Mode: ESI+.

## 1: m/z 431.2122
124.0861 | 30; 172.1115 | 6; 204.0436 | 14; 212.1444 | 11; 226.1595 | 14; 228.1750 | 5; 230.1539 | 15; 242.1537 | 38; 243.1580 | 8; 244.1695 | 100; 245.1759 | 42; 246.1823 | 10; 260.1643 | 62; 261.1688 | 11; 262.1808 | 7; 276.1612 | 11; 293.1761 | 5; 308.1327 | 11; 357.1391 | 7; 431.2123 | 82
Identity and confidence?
Ion C22H31N4O3S+, likely [M+H]+ of C22H30N4O3S; structure open. Estimated probability 0.81. It comes off at 5.0 min.
Peaks: 124.0861 = C6H10N3+; 172.1115 = C12H14N+; 212.1444 = C15H18N+; 226.1595 = C16H20N+; 228.1750 = C16H22N+; 230.1539 = C15H20NO+; 242.1537 = C16H20NO+; 244.1695 = C16H22NO+; 245.1759 = C14H21N4+; 246.1823 = C11H24N3O3+; 260.1643 = C16H22NO2+; 262.1808 = C16H24NO2+; 293.1761 = C18H21N4+; 308.1327 = C16H22NO3S+; 431.2123 = C22H31N4O3S+ precursor

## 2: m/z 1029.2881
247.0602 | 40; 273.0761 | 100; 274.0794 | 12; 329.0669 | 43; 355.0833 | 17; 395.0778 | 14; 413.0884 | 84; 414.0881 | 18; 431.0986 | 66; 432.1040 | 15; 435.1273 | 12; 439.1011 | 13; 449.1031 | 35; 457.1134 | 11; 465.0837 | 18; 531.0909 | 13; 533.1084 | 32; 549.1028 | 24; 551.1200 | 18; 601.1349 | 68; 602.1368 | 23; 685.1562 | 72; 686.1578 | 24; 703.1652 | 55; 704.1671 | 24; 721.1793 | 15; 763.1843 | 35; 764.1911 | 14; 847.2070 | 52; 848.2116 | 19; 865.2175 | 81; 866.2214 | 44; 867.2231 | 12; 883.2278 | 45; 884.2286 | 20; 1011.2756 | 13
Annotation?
Best ion formula, uncertain: C48H53O25+. Estimated probability 0.59. It comes off at 4.1 min.
Peaks: 247.0602 = C13H11O5+; 273.0761 = C15H13O5+; 329.0669 = C17H13O7+; 395.0778 = C21H15O8+; 413.0884 = C21H17O9+; 431.0986 = C21H19O10+; 435.1273 = C21H23O10+; 439.1011 = C23H19O9+; 449.1031 = C28H17O6+; 457.1134 = C23H21O10+; 465.0837 = C24H17O10+; 601.1349 = C32H25O12+; 685.1562 = C36H29O14+; 703.1652 = C36H31O15+; 763.1843 = C38H35O17+; 764.1911 = C38H36O17+•; 847.2070 = C42H39O19+; 865.2175 = C42H41O20+; 883.2278 = C42H43O21+; 1011.2756 = C48H51O24+ (H2O lost)

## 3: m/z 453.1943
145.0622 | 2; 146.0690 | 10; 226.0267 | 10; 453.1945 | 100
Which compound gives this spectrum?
Ion C22H30N4NaO3S+, likely [M+Na]+ of C22H30N4O3S; structure open. Another ion of the same compound would help confirm this. Estimated probability 0.87. It comes off at 5.2 min.
Peaks: 145.0622 = C8H10NaO+; 146.0690 = C6H9N3Na+; 453.1945 = C22H30N4NaO3S+ precursor

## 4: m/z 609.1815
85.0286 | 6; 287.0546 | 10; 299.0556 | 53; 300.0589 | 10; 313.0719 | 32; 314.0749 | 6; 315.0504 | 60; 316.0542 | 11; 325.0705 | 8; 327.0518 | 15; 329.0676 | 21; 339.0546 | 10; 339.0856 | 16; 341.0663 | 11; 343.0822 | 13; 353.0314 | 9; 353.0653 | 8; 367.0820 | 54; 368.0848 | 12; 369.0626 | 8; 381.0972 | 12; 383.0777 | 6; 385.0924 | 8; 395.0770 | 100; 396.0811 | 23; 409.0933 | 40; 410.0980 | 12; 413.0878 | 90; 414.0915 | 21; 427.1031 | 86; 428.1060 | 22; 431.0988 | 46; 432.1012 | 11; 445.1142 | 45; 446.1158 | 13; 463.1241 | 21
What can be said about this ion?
The ion is C28H33O15+. Class: Flavonoids. Estimated probability 0.99. It comes off at 4.4 min.
Peaks: 85.0286 = C4H5O2+; 287.0546 = C15H11O6+; 299.0556 = C16H11O6+; 313.0719 = C17H13O6+; 315.0504 = C16H11O7+; 325.0705 = C18H13O6+; 339.0546 = C11H15O12+; 339.0856 = C19H15O6+; 341.0663 = C18H13O7+; 343.0822 = C18H15O7+; 353.0653 = C19H13O7+; 367.0820 = C20H15O7+; 381.0972 = C21H17O7+; 383.0777 = C20H15O8+; 385.0924 = C20H17O8+; 413.0878 = C21H17O9+; 427.1031 = C22H19O9+; 431.0988 = C21H19O10+; 445.1142 = C22H21O10+; 463.1241 = C22H23O11+

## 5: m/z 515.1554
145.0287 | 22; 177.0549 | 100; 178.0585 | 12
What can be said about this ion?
Best ion formula, uncertain: C26H27O11+. Estimated probability 0.90. It comes off at 4.3 min.
Peaks: 145.0287 = C9H5O2+; 177.0549 = C10H9O3+

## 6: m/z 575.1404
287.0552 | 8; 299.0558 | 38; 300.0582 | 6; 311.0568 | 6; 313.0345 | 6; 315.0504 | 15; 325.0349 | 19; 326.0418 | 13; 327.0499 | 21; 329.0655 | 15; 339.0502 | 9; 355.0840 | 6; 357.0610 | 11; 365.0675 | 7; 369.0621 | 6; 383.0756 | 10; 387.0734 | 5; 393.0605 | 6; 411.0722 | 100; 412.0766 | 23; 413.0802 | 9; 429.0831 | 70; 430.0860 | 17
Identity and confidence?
Ion C27H27O14+, likely [M+H]+ of C27H26O14; structure open. Estimated probability 0.84. It comes off at 4.4 min.
Peaks: 287.0552 = C15H11O6+; 299.0558 = C16H11O6+; 313.0345 = C16H9O7+; 315.0504 = C16H11O7+; 325.0349 = C17H9O7+; 326.0418 = C17H10O7+•; 327.0499 = C17H11O7+; 329.0655 = C17H13O7+; 339.0502 = C18H11O7+; 357.0610 = C18H13O8+; 369.0621 = C19H13O8+; 383.0756 = C20H15O8+; 393.0605 = C21H13O8+; 411.0722 = C21H15O9+; 429.0831 = C21H17O10+

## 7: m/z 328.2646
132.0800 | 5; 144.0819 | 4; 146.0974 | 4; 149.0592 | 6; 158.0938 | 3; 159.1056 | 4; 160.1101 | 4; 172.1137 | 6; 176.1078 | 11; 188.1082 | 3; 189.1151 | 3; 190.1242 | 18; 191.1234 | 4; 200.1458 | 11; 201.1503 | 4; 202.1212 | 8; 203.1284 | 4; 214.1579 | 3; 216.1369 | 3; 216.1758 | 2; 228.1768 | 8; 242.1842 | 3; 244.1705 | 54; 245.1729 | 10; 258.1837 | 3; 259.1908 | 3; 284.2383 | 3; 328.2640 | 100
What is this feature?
The ion is C22H34NO+. A better scan would help confirm this. It comes off at 5.9 min.

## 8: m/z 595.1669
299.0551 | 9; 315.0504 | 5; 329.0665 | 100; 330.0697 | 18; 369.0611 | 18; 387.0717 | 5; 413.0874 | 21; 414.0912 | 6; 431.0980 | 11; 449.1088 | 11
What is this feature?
The ion is C27H31O15+. A better scan would help confirm this. Estimated probability 0.96. It comes off at 4.0 min.
Peaks: 299.0551 = C16H11O6+; 315.0504 = C16H11O7+; 329.0665 = C17H13O7+; 369.0611 = C19H13O8+; 387.0717 = C19H15O9+; 413.0874 = C21H17O9+; 431.0980 = C21H19O10+; 449.1088 = C21H21O11+

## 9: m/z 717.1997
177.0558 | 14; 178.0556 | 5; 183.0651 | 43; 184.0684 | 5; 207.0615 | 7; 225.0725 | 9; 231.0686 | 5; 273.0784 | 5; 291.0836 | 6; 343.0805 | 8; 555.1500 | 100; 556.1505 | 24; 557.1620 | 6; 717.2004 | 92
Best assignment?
Likely 1,2-Diferuloylgentiobiose, COc1cc(C=CC(=O)OC2OC(COC3OC(CO)C(O)C(O)C3O)C(O)C(O)C2OC(=O)C=Cc2ccc(O)c(OC)c2)ccc1O or a close isomer (C32H38O17, [M+Na]+). A better scan would help confirm this. Estimated probability 0.83. It comes off at 4.3 min.
Peaks: 183.0651 = C9H11O4+; 225.0725 = C9H14NaO5+; 291.0836 = C13H16NaO6+; 343.0805 = C18H15O7+; 555.1500 = C28H27O12+; 557.1620 = C26H30NaO12+; 717.2004 = C32H38NaO17+ precursor

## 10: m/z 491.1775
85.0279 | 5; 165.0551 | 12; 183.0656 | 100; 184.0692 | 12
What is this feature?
Tentatively COc1cc(OC2OC(COC3OC(C)C(O)C(O)C3O)C(O)C(O)C2O)cc(O)c1C(C)=O or a related isomer (C21H30O13, [M+H]+). Estimated probability 0.52. It comes off at 3.7 min.
Peaks: 85.0279 = C4H5O2+; 165.0551 = C9H9O3+; 183.0656 = C9H11O4+
Ranked candidates for C21H30O13 [M+H]+: COc1cc(O)c(C(C)=O)c(OC2OC(COC3OC(C)C(O)C(O)C3O)C(O)C(O)C2O)c1: 0.06; COc1cc(OC2OC(COC3OC(C)C(O)C(O)C3O)C(O)C(O)C2O)cc(O)c1C(C)=O: 0.05; none of these: 0.89

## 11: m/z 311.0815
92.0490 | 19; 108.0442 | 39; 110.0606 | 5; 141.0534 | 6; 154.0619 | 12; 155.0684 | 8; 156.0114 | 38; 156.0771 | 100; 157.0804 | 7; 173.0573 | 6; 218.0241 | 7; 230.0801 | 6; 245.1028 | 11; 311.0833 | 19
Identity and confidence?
Likely Sulfadimethoxine, COc1cc(NS(=O)(=O)c2ccc(N)cc2)nc(OC)n1 (C12H14N4O4S, [M+H]+). Class: Benzene and substituted derivatives. Estimated probability 0.79. It comes off at 4.4 min.
Peaks: 92.0490 = C6H6N+ (piece *c1ccc(N)cc1); 108.0442 = C6H6NO+; 110.0606 = C6H8NO+; 154.0619 = C6H8N3O2+ (piece *Nc1cc(OC)nc(OC)n1); 156.0114 = C6H6NO2S+ (piece *S(=O)(=O)c1ccc(N)cc1); 156.0771 = C6H10N3O2+ (piece *Nc1cc(OC)nc(OC)n1); 218.0241 = C6H8N3O4S+ (piece *S(=O)(=O)Nc1cc(OC)nc(OC)n1); 245.1028 = C12H13N4O2+ (H2O2S lost); 311.0833 = C12H15N4O4S+ precursor
Ranked candidates for C12H14N4O4S [M+H]+: Sulfadimethoxine, COc1cc(NS(=O)(=O)c2ccc(N)cc2)nc(OC)n1: 0.79; sulphamoprine, COc1cc(OC)nc(NS(=O)(=O)c2ccc(N)cc2)n1: 0.09; Sulfadoxine, COc1ncnc(NS(=O)(=O)c2ccc(N)cc2)c1OC: 0.05; none of these: 0.07

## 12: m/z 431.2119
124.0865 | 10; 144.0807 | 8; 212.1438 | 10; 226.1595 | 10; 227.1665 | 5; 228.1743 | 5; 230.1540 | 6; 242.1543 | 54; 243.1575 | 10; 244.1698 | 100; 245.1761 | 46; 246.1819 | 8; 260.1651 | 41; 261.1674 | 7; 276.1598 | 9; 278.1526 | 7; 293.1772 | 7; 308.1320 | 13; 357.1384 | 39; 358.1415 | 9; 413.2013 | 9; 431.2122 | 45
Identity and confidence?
Ion C22H31N4O3S+, likely [M+H]+ of C22H30N4O3S; structure open. Estimated probability 0.83. It comes off at 5.6 min.
Peaks: 124.0865 = C6H10N3+; 144.0807 = C10H10N+; 212.1438 = C15H18N+; 226.1595 = C16H20N+; 228.1743 = C16H22N+; 230.1540 = C15H20NO+; 242.1543 = C16H20NO+; 244.1698 = C16H22NO+; 260.1651 = C16H22NO2+; 276.1598 = C16H22NO3+; 308.1320 = C16H22NO3S+; 357.1384 = C18H21N4O2S+ (C4H10O lost); 413.2013 = C22H29N4O2S+ (H2O lost); 431.2122 = C22H31N4O3S+ precursor

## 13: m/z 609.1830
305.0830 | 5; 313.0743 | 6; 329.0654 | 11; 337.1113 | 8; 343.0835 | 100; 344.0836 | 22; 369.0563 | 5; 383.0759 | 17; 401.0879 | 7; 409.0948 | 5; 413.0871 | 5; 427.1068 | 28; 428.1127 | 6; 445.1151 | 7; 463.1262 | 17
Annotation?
The ion is C28H33O15+. A better scan would help confirm this. It comes off at 4.3 min.

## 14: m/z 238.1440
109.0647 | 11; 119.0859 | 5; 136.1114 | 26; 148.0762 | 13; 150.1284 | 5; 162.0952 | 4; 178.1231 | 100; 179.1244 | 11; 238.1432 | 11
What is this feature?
Ion C13H20NO3+, likely [M+H]+ of C13H19NO3; structure open. Estimated probability 0.85. It comes off at 5.4 min.
Peaks: 109.0647 = C7H9O+; 119.0859 = C9H11+; 136.1114 = C9H14N+; 148.0762 = C9H10NO+ (C4H10O2 lost); 150.1284 = C10H16N+ (C3H4O3 lost); 178.1231 = C11H16NO+ (C2H4O2 lost); 238.1432 = C13H20NO3+ precursor

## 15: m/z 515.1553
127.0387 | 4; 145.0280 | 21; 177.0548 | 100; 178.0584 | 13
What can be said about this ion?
Ion C26H27O11+, likely [M+H]+ of C26H26O11; structure open. Estimated probability 0.71. It comes off at 4.4 min.
Peaks: 127.0387 = C6H7O3+; 145.0280 = C9H5O2+; 177.0548 = C10H9O3+
Ranked candidates for C26H28O12 [M+H-H2O]+: COc1cc(C=CC(=O)OC2C(O)C(O)C(O)C(OC(=O)C=Cc3ccc(O)c(OC)c3)C2O)ccc1O: 0.09; COc1cc(C=CC(=O)OC2C(O)C(O)C(OC(=O)C=Cc3ccc(O)c(OC)c3)C(O)C2O)ccc1O: 0.06; none of these: 0.85

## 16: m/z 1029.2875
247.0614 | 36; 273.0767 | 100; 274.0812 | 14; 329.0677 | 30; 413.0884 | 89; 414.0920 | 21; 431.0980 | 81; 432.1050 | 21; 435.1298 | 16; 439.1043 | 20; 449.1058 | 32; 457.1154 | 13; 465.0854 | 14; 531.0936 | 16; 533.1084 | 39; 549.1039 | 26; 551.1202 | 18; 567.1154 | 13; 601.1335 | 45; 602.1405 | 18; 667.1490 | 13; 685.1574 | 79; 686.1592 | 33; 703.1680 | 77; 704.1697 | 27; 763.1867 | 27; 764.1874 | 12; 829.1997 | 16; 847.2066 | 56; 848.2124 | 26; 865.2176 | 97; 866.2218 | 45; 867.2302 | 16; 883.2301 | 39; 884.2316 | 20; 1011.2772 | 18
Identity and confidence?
Best ion formula, uncertain: C48H53O25+. Estimated probability 0.59. It comes off at 4.0 min.
Peaks: 273.0767 = C15H13O5+; 413.0884 = C21H17O9+; 431.0980 = C21H19O10+; 432.1050 = C21H20O10+•; 435.1298 = C21H23O10+; 439.1043 = C23H19O9+; 449.1058 = C21H21O11+; 465.0854 = C17H21O15+; 567.1154 = C28H23O13+; 601.1335 = C32H25O12+; 602.1405 = C32H26O12+•; 667.1490 = C29H31O18+; 685.1574 = C36H29O14+; 763.1867 = C38H35O17+; 829.1997 = C35H41O23+; 847.2066 = C42H39O19+; 865.2176 = C42H41O20+; 867.2302 = C42H43O20+; 883.2301 = C42H43O21+; 1011.2772 = C48H51O24+ (H2O lost)

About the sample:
Source given for the study: food metagenome
Acquired on: maXis
Sample metadata: method: dilution 1x; material: lemon grass
Study: GFOP - subsets - Qemistree
